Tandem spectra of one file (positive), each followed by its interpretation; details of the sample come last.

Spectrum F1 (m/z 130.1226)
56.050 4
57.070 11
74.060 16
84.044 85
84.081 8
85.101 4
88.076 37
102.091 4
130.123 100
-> Ion formula C7H16NO+; adduct and structure open. Observed at 233 s.

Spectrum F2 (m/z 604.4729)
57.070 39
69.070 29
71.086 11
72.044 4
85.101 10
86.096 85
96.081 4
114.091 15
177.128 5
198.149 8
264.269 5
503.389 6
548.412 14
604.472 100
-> Candidate ion formulas, none certain: C40H62NO3+, score 0.75. Assuming C40H62NO3+: main product ions: 503.389 C35H51O2+, 264.269 C18H34N+, 198.149 C11H20NO2+, 177.128 C12H17O+, 114.091 C6H12NO+, 96.081 C6H10N+, 86.096 C5H12N+, 85.101 C6H13+, 72.044 C3H6NO+, 71.086 C5H11+, 69.070 C5H9+, 57.070 C4H9+. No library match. Observed at 250 s.

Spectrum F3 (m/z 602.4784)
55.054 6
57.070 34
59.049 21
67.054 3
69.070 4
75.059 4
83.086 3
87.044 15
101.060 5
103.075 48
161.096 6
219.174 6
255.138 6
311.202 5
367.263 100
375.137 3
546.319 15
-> Fragments with one fitting formula: 103.075 C5H11O2+, 87.044 C4H7O2+, 59.049 C3H7O+, 57.070 C4H9+, 55.054 C4H7+. Candidate ion formulas, none certain: C37H64NO5+, score 0.49. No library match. Observed at 231 s.

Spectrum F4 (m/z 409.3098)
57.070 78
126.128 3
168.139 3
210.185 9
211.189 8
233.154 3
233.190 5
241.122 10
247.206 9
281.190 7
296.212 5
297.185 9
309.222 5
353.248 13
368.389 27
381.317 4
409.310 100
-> C28H41O2+; most likely C28H40O2 as [M+H]+. No structure assigned. Observed at 245 s.
Fragment ions: 57.070 C4H9+; 233.154 C15H21O2+; 233.190 C16H25O+; 241.122 C16H17O2+; 247.206 C17H27O+; 281.190 C20H25O+; 297.185 C20H25O2+; 309.222 C22H29O+; 353.248 C24H33O2+; 409.310 C28H41O2+ precursor
Candidates for C28H40O2 [M+H]+, with the chance of each: 0.48 CC(C)(C)C1=CC(=C2C=C(C(C)(C)C)C(=O)C(C(C)(C)C)=C2)C=C(C(C)(C)C)C1=O; 0.08 CC(C)(C)C1=CC(=C2C=C(C(C)(C)C)C=C(C(C)(C)C)C2=O)C(=O)C(C(C)(C)C)=C1; 0.05 CC(C)(C)C1=CC(=O)C=C(C(C)(C)C)C1=C1C(C(C)(C)C)=CC(=O)C=C1C(C)(C)C; 0.05 CC(C)(C)C1=CC(=C2C=C(C(C)(C)C)C(=O)C(C(C)(C)C)=C2)C(=O)C(C(C)(C)C)=C1; 0.04 CC(C)CC1=CC(=C2C=C(C(C)(C)C)C(=O)C(C(C)(C)C)=C2)C=C(CC(C)C)C1=O; 0.30 not listed

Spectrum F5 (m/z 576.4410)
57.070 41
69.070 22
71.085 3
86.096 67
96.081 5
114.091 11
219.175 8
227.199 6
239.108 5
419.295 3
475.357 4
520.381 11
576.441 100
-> Candidate ion formulas, none certain: C38H58NO3+, score 0.64. Assuming C38H58NO3+: main product ions: 475.357 C33H47O2+, 419.295 C29H39O2+, 219.175 C15H23O+, 114.091 C6H12NO+, 96.081 C6H10N+, 86.096 C5H12N+, 71.085 C5H11+, 69.070 C5H9+, 57.070 C4H9+. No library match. Observed at 235 s.

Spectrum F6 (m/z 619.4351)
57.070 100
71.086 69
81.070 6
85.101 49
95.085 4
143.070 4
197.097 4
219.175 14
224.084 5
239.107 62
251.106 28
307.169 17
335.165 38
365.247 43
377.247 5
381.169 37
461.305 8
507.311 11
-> Best ion formula, uncertain: C40H59O5+. Observed at 246 s.
Fragment ions: 57.070 C4H9+; 71.086 C5H11+; 81.070 C6H9+; 85.101 C6H13+; 219.175 C15H23O+; 239.107 C16H15O2+; 251.106 C17H15O2+; 307.169 C21H23O2+; 335.165 C22H23O3+; 365.247 C25H33O2+; 377.247 C26H33O2+; 381.169 C23H25O5+; 461.305 C31H41O3+; 507.311 C32H43O5+

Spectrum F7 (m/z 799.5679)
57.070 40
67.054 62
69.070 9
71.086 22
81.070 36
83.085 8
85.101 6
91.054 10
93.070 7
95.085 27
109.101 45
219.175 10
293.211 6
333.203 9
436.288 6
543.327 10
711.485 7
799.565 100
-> Probably PC 36:4;O, C44H80NO9P, as [M+H]+. The selected precursor is its M+1 isotope peak. Observed at 243 s.

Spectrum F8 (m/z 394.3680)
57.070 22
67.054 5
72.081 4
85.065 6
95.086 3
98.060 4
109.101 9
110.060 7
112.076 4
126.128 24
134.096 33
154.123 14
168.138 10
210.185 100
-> Best ion formula, uncertain: C25H48NO2+. Observed at 235 s.
Fragment ions: 57.070 C4H9+; 67.054 C5H7+; 72.081 C4H10N+; 85.065 C5H9O+; 109.101 C8H13+; 110.060 C6H8NO+; 126.128 C8H16N+; 134.096 C9H12N+; 154.123 C9H16NO+; 168.138 C10H18NO+; 210.185 C13H24NO+

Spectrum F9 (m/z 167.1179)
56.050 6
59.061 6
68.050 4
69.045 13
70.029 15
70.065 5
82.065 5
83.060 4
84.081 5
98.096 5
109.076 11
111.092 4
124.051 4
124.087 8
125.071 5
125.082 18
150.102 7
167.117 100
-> Ion formula C9H15N2O+; adduct and structure open. Observed at 247 s.
Fragment ions: 56.050 C3H6N+; 59.061 C2H7N2+; 68.050 C4H6N+; 69.045 C3H5N2+; 70.029 C3H4NO+; 70.065 C4H8N+; 82.065 C5H8N+; 83.060 C4H7N2+; 84.081 C5H10N+; 98.096 C6H12N+; 109.076 C6H9N2+; 111.092 C6H11N2+; 125.071 C6H9N2O+; 167.117 C9H15N2O+ precursor

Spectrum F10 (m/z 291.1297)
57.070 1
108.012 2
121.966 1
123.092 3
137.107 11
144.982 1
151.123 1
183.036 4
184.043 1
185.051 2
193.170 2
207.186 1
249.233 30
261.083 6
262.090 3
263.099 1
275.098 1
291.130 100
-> Best ion formula, uncertain: C20H20P+. Observed at 236 s.

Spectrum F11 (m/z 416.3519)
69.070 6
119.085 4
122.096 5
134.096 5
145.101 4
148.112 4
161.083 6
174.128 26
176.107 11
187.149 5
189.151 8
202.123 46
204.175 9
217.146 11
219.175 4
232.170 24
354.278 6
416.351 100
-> Best ion formula, uncertain: C27H46NO2+. Observed at 246 s.
Fragment ions: 69.070 C5H9+; 119.085 C9H11+; 122.096 C8H12N+; 134.096 C9H12N+; 145.101 C11H13+; 148.112 C10H14N+; 161.083 C10H11NO+•; 174.128 C12H16N+; 176.107 C11H14NO+; 187.149 C14H19+; 189.151 C13H19N+•; 202.123 C13H16NO+; 204.175 C14H22N+; 217.146 C14H19NO+•; 219.175 C15H23O+; 232.170 C15H22NO+; 354.278 C24H36NO+; 416.351 C27H46NO2+ precursor

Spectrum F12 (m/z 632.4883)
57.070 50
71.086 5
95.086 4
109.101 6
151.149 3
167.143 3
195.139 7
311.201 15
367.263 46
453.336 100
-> Fragments with one fitting formula: 109.101 C8H13+, 57.070 C4H9+. Formula: undetermined. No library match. Observed at 240 s.

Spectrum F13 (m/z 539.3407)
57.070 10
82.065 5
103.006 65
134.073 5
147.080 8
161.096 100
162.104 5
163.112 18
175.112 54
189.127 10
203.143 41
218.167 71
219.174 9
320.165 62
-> Fragments with one fitting formula: 163.112 C11H15O+, 57.070 C4H9+. Formula: undetermined. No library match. Observed at 229 s.

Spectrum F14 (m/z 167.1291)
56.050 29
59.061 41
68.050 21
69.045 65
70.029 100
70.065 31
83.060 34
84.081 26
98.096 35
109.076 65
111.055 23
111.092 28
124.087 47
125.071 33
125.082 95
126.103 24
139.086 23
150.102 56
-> C8H15N4+; most likely C8H14N4 as [M+H]+. No structure assigned. Observed at 247 s.
Fragment ions: 56.050 C3H6N+; 59.061 C2H7N2+; 68.050 C4H6N+; 69.045 C3H5N2+; 70.065 C4H8N+; 83.060 C4H7N2+; 84.081 C5H10N+; 98.096 C6H12N+; 109.076 C6H9N2+; 111.092 C6H11N2+; 124.087 C6H10N3+; 125.082 C5H9N4+; 126.103 C6H12N3+; 150.102 C8H12N3+

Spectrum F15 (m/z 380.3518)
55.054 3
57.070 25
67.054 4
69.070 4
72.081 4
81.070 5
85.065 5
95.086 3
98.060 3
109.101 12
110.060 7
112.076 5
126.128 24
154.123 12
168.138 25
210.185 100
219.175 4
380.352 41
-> Best ion formula, uncertain: C24H46NO2+. Observed at 231 s.
Fragment ions: 57.070 C4H9+; 67.054 C5H7+; 69.070 C5H9+; 72.081 C4H10N+; 81.070 C6H9+; 85.065 C5H9O+; 109.101 C8H13+; 110.060 C6H8NO+; 112.076 C6H10NO+; 126.128 C8H16N+; 154.123 C9H16NO+; 168.138 C10H18NO+; 210.185 C13H24NO+; 380.352 C24H46NO2+ precursor

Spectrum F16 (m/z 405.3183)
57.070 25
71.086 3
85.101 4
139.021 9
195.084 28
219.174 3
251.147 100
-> Fragments with one fitting formula: 57.070 C4H9+. Candidate ion formulas, none certain: C26H45OS+, score 0.32. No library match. Observed at 242 s.

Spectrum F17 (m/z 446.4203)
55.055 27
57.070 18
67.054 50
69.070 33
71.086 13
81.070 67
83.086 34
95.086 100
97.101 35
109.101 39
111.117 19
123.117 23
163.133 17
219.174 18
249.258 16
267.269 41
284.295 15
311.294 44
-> Best ion formula, uncertain: C26H56NO4+. Observed at 238 s.
Fragment ions: 55.055 C4H7+; 57.070 C4H9+; 67.054 C5H7+; 69.070 C5H9+; 71.086 C5H11+; 81.070 C6H9+; 83.086 C6H11+; 95.086 C7H11+; 97.101 C7H13+; 109.101 C8H13+; 111.117 C8H15+; 123.117 C9H15+; 163.133 C8H19O3+; 219.174 C15H23O+; 284.295 C18H38NO+

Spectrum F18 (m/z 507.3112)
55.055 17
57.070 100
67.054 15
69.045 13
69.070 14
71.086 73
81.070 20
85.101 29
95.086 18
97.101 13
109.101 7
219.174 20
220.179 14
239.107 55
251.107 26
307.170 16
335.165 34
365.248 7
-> Candidate ion formulas, none certain: C32H43O5+, score 0.70. Assuming C32H43O5+: fragments: 365.248 C25H33O2+, 335.165 C22H23O3+, 307.170 C21H23O2+, 251.107 C17H15O2+, 239.107 C16H15O2+, 219.174 C15H23O+, 109.101 C8H13+, 97.101 C7H13+, 95.086 C7H11+, 85.101 C6H13+, 81.070 C6H9+, 71.086 C5H11+, 69.070 C5H9+, 67.054 C5H7+, 57.070 C4H9+, 55.055 C4H7+. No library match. Observed at 249 s.

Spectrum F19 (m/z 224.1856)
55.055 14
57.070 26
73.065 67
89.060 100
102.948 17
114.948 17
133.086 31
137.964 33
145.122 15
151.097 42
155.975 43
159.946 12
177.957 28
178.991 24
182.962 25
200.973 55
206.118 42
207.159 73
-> Best ion formula, uncertain: C10H26NO4+. Another ion of the same compound would help confirm this. Observed at 243 s.
Fragment ions: 55.055 C4H7+; 57.070 C4H9+; 73.065 C4H9O+; 89.060 C4H9O2+; 145.122 C8H17O2+; 151.097 C6H15O4+; 207.159 C10H23O4+

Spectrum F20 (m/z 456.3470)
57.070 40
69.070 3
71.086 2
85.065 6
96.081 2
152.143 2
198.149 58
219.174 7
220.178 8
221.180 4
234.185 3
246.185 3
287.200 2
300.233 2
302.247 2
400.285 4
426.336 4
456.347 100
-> Candidate ion formulas, none certain: C29H46NO3+, score 0.85. Top candidate: [M+H]+ of C29H45NO3. Assuming C29H46NO3+: peaks explained: 426.336 C28H44NO2+, 400.285 C25H38NO3+, 246.185 C16H24NO+, 234.185 C15H24NO+, 219.174 C15H23O+, 198.149 C11H20NO2+, 85.065 C5H9O+, 71.086 C5H11+, 69.070 C5H9+, 57.070 C4H9+. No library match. Observed at 232 s.

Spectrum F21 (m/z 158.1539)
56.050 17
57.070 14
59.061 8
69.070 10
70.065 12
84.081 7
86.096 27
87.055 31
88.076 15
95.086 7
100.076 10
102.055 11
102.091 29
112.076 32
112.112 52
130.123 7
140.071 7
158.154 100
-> C9H20NO+; most likely C9H19NO as [M+H]+. No structure assigned. Observed at 252 s.
Fragment ions: 56.050 C3H6N+; 57.070 C4H9+; 69.070 C5H9+; 70.065 C4H8N+; 84.081 C5H10N+; 86.096 C5H12N+; 88.076 C4H10NO+; 95.086 C7H11+; 100.076 C5H10NO+; 102.091 C5H12NO+; 112.112 C7H14N+; 130.123 C7H16NO+; 158.154 C9H20NO+ precursor

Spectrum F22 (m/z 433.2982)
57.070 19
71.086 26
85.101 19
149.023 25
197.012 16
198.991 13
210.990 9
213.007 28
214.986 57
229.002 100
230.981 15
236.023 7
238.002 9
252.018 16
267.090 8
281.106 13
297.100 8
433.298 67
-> Fragments with one fitting formula: 85.101 C6H13+, 71.086 C5H11+, 57.070 C4H9+. Formula: undetermined. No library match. Observed at 235 s.

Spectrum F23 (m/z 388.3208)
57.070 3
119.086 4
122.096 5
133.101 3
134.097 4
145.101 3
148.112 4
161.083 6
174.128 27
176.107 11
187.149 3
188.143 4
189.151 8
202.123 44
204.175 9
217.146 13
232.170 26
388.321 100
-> C25H42NO2+; most likely C25H41NO2 as [M+H]+. No structure assigned. Observed at 230 s.
Fragment ions: 57.070 C4H9+; 119.086 C9H11+; 122.096 C8H12N+; 133.101 C10H13+; 134.097 C9H12N+; 145.101 C11H13+; 148.112 C10H14N+; 161.083 C10H11NO+•; 174.128 C12H16N+; 176.107 C11H14NO+; 187.149 C14H19+; 188.143 C13H18N+; 189.151 C13H19N+•; 202.123 C13H16NO+; 204.175 C14H22N+; 217.146 C14H19NO+•; 232.170 C15H22NO+; 388.321 C25H42NO2+ precursor

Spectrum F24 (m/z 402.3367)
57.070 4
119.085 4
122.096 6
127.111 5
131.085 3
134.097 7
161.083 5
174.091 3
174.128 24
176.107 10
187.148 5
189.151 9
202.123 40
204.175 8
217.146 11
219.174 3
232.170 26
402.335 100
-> Candidate ion formulas, none certain: C26H44NO2+, score 0.90. Top candidate: [M+H]+ of C26H43NO2. Assuming C26H44NO2+: main product ions: 232.170 C15H22NO+, 219.174 C15H23O+, 204.175 C14H22N+, 202.123 C13H16NO+, 187.148 C14H19+, 176.107 C11H14NO+, 174.128 C12H16N+, 174.091 C11H12NO+, 134.097 C9H12N+, 131.085 C10H11+, 127.111 C8H15O+, 122.096 C8H12N+, 119.085 C9H11+, 57.070 C4H9+. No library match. Observed at 237 s.

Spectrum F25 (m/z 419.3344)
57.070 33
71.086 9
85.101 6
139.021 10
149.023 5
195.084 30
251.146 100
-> Fragments with one fitting formula: 85.101 C6H13+, 71.086 C5H11+, 57.070 C4H9+. Candidate ion formulas, none certain: C27H47OS+, score 0.18. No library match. Observed at 247 s.

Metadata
Acquired on: Q Exactive
This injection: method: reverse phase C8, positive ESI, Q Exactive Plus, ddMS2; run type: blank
Dataset: Mice GIMap Large-Intestine Positive
Accession: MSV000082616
